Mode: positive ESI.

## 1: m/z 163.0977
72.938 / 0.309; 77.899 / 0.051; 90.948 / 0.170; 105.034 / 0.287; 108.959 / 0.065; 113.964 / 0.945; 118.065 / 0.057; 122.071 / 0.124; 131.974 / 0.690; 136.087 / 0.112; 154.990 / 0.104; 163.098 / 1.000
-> Best ion formula, uncertain: C8H11N4+. The call may need more than this one scan. Much of the strong signal is not assigned to this ion. tR 160 s.

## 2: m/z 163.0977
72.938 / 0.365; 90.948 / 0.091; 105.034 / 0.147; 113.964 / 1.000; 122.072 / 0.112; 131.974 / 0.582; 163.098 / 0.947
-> Best ion formula, uncertain: C8H11N4+. The call may need more than this one scan. Much of the strong signal is not assigned to this ion. tR 640 s.

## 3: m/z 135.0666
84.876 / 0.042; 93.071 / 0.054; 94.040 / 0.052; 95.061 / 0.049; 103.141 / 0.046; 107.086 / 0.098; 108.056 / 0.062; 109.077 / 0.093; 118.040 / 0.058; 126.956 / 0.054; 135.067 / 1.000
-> Ion formula C6H7N4+; adduct and structure open. tR 628 s.

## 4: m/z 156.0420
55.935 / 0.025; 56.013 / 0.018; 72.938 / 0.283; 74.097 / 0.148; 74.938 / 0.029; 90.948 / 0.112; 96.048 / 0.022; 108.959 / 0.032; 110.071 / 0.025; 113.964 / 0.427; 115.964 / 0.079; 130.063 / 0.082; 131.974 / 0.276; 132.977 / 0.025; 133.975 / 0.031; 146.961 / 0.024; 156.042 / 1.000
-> No formula scored well. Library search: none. tR 435 s.

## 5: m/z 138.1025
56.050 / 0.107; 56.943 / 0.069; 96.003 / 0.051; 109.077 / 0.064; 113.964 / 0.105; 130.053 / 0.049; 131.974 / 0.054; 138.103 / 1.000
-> Likely formula C7H11N3 ([M+H]+, ion C7H12N3+). tR 164 s.

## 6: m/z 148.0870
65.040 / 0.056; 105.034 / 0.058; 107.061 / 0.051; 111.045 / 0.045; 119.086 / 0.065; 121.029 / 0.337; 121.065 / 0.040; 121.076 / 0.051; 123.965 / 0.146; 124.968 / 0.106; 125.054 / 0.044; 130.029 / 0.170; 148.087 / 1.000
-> Best ion formula, uncertain: C8H10N3+. This ion alone may not settle the call. tR 627 s.

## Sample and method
Source given for the study: Rattus norvegicus
Mass spectrometer: Q Exactive
Preparation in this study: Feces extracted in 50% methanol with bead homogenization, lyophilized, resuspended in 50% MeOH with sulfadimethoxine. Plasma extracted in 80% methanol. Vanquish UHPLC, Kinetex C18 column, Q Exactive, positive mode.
Sample metadata: method: wash method
Study: ONR Primary - Stool and Plasma
